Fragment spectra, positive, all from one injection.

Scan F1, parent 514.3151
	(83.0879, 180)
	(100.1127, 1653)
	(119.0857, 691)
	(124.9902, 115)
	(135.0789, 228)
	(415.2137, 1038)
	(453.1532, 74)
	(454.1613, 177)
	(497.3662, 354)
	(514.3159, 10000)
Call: Small ions: 119.0857 C9H11+, 100.1127 C6H14N+. No formula scored well. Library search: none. RT 0.7 min.

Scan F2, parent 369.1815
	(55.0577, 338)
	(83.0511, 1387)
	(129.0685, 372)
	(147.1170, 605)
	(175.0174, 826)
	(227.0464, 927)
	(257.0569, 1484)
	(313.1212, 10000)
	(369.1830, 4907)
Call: Mass differences fit C4H8 to 313.1212. Tentative formulas, best first: C19H30O5P+ (72% of fragment height); C24H26NaO2+ (78% of fragment height). If right, neutral C19H29O5P, [M+H]+. Assuming C19H30O5P+: peaks explained: 313.1212 C15H22O5P+, 257.0569 C11H14O5P+, 227.0464 C10H12O4P+, 147.1170 C11H15+. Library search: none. RT 0.8 min.

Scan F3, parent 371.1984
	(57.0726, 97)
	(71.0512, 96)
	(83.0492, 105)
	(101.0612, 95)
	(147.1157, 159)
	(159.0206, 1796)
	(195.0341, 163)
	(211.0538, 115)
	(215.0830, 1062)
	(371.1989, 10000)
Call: Likely metal adduct ion. RT 1.3 min.

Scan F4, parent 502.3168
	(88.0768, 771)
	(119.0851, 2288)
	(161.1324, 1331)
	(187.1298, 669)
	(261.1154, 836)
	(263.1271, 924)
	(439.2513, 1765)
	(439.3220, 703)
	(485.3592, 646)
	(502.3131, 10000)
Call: Small ions: 161.1324 C12H17+, 119.0851 C9H11+, 88.0768 C4H10NO+. Tentative formulas, best first: C29H44NO6+ (71% of fragment height). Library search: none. RT 1.1 min.

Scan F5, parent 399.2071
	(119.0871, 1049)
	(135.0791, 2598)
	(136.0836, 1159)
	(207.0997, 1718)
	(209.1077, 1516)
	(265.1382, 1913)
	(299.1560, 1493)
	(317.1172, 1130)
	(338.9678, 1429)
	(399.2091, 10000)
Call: No formula scored well. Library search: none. RT 1.2 min.

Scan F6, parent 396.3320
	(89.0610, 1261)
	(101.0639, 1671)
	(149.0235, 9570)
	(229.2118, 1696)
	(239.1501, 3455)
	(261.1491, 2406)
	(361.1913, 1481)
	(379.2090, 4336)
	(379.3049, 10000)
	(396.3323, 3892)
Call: Mass differences fit NH3 to 379.3049. No formula scored well. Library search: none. RT 1.3 min.

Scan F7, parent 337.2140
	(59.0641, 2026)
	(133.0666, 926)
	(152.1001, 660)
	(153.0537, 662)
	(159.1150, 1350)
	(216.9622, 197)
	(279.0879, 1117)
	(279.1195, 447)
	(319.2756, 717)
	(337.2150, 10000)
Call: Tentative composition C18H34KO3+. This ion alone may not settle the call. RT 1.1 min.

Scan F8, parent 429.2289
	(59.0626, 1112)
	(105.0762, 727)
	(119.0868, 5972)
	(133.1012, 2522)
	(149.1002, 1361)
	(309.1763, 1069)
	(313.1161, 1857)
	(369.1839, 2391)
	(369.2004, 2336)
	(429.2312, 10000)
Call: Tentative composition C25H33O6+. This scan alone may not settle the call. RT 0.8 min.

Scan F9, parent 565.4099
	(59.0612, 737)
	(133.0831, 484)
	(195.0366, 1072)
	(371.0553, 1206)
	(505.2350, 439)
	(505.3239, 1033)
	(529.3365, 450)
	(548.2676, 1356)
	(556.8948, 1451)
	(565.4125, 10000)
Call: Small ions: 59.0612 C2H7N2+. No formula scored well. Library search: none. RT 1.1 min.

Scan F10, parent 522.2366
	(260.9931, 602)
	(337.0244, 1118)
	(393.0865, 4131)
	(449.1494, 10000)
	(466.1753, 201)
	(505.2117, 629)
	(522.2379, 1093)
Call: Tentative formulas, best first: C23H40NO10S+ (100% of fragment height). If right, neutral C23H36O10S, [M+NH4]+. Assuming C23H40NO10S+: assigned ions: 505.2117 C23H37O10S+, 449.1494 C19H29O10S+, 393.0865 C15H21O10S+, 337.0244 C11H13O10S+, 260.9931 C5H9O10S+. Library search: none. RT 0.9 min.

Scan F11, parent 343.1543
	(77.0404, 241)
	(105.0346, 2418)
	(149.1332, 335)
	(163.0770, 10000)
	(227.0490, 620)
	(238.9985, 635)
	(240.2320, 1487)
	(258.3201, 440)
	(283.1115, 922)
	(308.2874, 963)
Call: Tentative composition C20H23O5+. This scan alone may not settle the call. Much of the strong signal is not assigned to this ion. RT 1.1 min.

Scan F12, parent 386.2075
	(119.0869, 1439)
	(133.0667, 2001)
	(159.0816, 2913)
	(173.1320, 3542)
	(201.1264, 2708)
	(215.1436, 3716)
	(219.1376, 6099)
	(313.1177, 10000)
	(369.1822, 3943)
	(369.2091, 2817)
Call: Mass differences fit NH3 to 369.1822. Tentative formulas, best first: C21H28N3O4+ (72% of fragment height); C16H33N3NaO4S+ (80% of fragment height). Assuming C21H28N3O4+: assigned ions: 369.1822 C21H25N2O4+, 313.1177 C17H17N2O4+, 219.1376 C14H19O2+, 215.1436 C15H19O+, 173.1320 C13H17+, 159.0816 C11H11O+. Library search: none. RT 1.2 min.

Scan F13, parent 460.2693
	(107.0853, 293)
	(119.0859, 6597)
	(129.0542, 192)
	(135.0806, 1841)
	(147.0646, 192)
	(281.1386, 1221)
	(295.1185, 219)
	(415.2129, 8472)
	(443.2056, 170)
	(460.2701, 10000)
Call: Tentative composition C26H38NO6+. RT 0.7 min.
Peak formulas, by exact mass: 460.2701 = precursor | 415.2129 = C24H31O6+ (C2H7N lost) | 281.1386 = C15H21O5+ | 135.0806 = C9H11O+ | 119.0859 = C9H11+

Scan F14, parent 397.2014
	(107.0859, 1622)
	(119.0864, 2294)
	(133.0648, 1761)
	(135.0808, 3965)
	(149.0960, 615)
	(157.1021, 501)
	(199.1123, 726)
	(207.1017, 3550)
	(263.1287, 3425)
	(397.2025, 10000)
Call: Tentative composition C24H29O5+. RT 1.2 min.
Peak formulas, by exact mass: 397.2025 = precursor | 263.1287 = C15H19O4+ | 207.1017 = C12H15O3+ | 199.1123 = C14H15O+ | 157.1021 = C12H13+ | 149.0960 = C10H13O+ | 135.0808 = C9H11O+ | 133.0648 = C9H9O+ | 119.0864 = C9H11+ | 107.0859 = C8H11+
Chance of each structure for C24H30O6 [M+H-H2O]+: 0.10 Dimethyldibenzylidene sorbitol, Cc1ccc(C2OC3COC(c4ccc(C)c(C)c4)OC3C(C(O)CO)O2)cc1C | 0.03 Cc1cc(C)cc(C2OC3COC(c4cc(C)cc(C)c4)OC3C(C(O)CO)O2)c1 | 0.87 not listed

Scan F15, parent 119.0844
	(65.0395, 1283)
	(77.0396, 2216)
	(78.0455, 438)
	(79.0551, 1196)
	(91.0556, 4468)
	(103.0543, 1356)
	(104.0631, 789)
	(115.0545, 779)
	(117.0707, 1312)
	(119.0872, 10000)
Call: Composition C9H11+; not identified further. Likely class: Benzene and substituted derivatives. RT 0.6 min.
Peak formulas, by exact mass: 104.0631 = C8H8+• | 103.0543 = C8H7+ (CH4 lost) | 79.0551 = C6H7+ (C3H4 lost) | 77.0396 = C6H5+ (C3H6 lost) | 65.0395 = C5H5+ (C4H6 lost)

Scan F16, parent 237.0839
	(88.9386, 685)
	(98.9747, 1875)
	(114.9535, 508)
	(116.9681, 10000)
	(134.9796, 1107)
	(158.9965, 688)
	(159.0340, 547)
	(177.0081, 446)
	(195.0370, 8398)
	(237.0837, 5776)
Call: Likely calcium adduct ion: CaC8H21O3S+. RT 1.2 min.

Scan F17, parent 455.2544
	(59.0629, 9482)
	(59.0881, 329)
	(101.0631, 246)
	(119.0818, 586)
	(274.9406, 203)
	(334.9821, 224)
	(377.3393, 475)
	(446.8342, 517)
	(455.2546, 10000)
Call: Tentative composition C26H35N2O5+. This ion alone may not settle the call. RT 1.2 min.

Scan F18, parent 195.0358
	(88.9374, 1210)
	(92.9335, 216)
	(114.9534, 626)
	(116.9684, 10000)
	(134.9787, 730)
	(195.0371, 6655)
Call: Likely inorganic or metal-containing ion. RT 1.2 min.

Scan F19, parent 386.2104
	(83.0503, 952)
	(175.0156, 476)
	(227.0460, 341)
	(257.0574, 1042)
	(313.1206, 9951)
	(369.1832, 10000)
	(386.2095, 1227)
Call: Tentative composition C19H33NO5P+. RT 0.8 min.
Peak formulas, by exact mass: 386.2095 = precursor | 369.1832 = C19H30O5P+ (NH3 lost) | 313.1206 = C15H22O5P+ (C4H11N lost) | 257.0574 = C11H14O5P+ | 175.0156 = C6H8O4P+ | 83.0503 = C5H7O+

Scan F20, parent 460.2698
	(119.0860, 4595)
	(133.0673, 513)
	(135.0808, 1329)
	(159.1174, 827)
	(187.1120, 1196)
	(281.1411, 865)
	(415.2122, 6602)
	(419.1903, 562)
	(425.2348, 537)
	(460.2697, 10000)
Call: Likely formula C26H34O6 ([M+NH4]+, ion C26H38NO6+). RT 1.2 min.
Peak formulas, by exact mass: 460.2697 = precursor | 425.2348 = C26H33O5+ (H2O + NH3 lost) | 415.2122 = C24H31O6+ (C2H7N lost) | 281.1411 = C18H19NO2+• | 187.1120 = C13H15O+ | 159.1174 = C12H15+ | 135.0808 = C9H11O+ | 119.0860 = C9H11+

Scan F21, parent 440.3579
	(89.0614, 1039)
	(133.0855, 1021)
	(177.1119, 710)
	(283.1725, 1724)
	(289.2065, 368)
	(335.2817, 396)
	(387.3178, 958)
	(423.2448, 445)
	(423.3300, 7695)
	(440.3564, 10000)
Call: Likely formula C22H46O7 ([M+NH4]+, ion C22H50NO7+). Likely class: Organooxygen compounds. This scan alone may not settle the call. RT 1.2 min.
Peak formulas, by exact mass: 440.3564 = precursor | 423.3300 = C22H47O7+ (NH3 lost) | 177.1119 = C8H17O4+ | 133.0855 = C6H13O3+
Chance of each structure for C22H46O7 [M+NH4]+: 0.37 CCCCCCCCCCOCCOCCOCCOCCOCCOCCO | 0.04 CCCCCCCCC(C)OCCOCCOCCOCCOCCOCCO (in silico) | 0.04 CCCCCC(CCC)COCCOCCOCCOCCOCCOCCO | 0.55 not listed

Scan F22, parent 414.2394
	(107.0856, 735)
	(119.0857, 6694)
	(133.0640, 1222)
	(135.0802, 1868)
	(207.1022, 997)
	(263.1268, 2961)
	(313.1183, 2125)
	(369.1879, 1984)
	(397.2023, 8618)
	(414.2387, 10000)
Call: Small ions: 119.0857 C9H11+, 107.0856 C8H11+. No formula scored well. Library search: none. RT 0.9 min.

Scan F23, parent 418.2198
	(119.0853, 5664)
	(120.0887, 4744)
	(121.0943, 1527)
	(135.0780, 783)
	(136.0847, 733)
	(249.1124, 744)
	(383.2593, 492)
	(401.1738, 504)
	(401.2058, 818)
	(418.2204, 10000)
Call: Small ions: 119.0853 C9H11+. No formula scored well. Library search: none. RT 0.6 min.

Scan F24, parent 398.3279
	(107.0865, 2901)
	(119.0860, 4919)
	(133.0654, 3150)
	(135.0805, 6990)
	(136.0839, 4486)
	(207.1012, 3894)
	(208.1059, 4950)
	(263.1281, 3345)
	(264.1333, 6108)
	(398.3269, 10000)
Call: Tentative composition C23H44NO4+. RT 1.2 min.

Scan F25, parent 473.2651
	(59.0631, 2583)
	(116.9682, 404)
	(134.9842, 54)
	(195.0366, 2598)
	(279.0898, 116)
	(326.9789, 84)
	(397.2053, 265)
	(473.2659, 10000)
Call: Tentative composition C22H43NaO7P+. This ion alone may not settle the call. RT 1.2 min.

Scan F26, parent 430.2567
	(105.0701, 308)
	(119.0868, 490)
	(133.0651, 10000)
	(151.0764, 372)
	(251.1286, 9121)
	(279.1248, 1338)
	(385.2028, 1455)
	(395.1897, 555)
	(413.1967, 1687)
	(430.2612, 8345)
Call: Tentative formulas, best first: C25H36NO5+ (66% of fragment height). Assuming C25H36NO5+: fragments: 385.2028 C23H29O5+, 279.1248 C15H19O5+, 251.1286 C14H19O4+, 133.0651 C9H9O+, 119.0868 C9H11+. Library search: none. RT 1.0 min.

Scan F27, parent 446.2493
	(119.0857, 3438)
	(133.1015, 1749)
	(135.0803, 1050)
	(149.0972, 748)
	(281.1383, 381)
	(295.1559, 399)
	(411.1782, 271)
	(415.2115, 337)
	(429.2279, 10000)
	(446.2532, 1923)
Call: Small ions: 149.0972 C10H13O+, 133.1015 C10H13+, 119.0857 C9H11+. No formula scored well. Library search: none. RT 0.9 min.

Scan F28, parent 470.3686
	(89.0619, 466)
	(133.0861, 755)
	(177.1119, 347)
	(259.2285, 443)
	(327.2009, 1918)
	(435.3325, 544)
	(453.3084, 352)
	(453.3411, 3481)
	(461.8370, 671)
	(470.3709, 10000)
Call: Tentative composition C23H52NO8+. RT 0.9 min.
Peak formulas, by exact mass: 470.3709 = precursor | 453.3411 = C23H49O8+ (NH3 lost) | 435.3325 = C23H47O7+ (H2O + NH3 lost) | 327.2009 = C14H31O8+ | 177.1119 = C8H17O4+ | 133.0861 = C6H13O3+
Chance of each structure for C23H48O8 [M+NH4]+: 0.38 CCCCCCCCCOCCOCCOCCOCCOCCOCCOCCO | 0.62 not listed

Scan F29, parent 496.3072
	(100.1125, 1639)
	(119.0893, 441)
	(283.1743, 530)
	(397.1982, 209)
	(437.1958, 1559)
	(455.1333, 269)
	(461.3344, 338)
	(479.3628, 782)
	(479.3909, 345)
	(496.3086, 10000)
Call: Small ions: 100.1125 C6H14N+. No formula scored well. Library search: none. RT 0.9 min.

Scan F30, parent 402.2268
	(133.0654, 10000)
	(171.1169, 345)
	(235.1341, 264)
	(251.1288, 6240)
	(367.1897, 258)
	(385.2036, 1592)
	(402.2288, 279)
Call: Tentative composition C23H32NO5+. RT 1.0 min.
Peak formulas, by exact mass: 402.2288 = precursor | 385.2036 = C23H29O5+ (NH3 lost) | 251.1288 = C14H19O4+ | 133.0654 = C9H9O+

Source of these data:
Source: Homo sapiens
Clinical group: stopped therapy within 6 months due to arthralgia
Time: 3 months
Material: serum
Treatment: aromatase inhibitor therapy
Method: positive mode
Project: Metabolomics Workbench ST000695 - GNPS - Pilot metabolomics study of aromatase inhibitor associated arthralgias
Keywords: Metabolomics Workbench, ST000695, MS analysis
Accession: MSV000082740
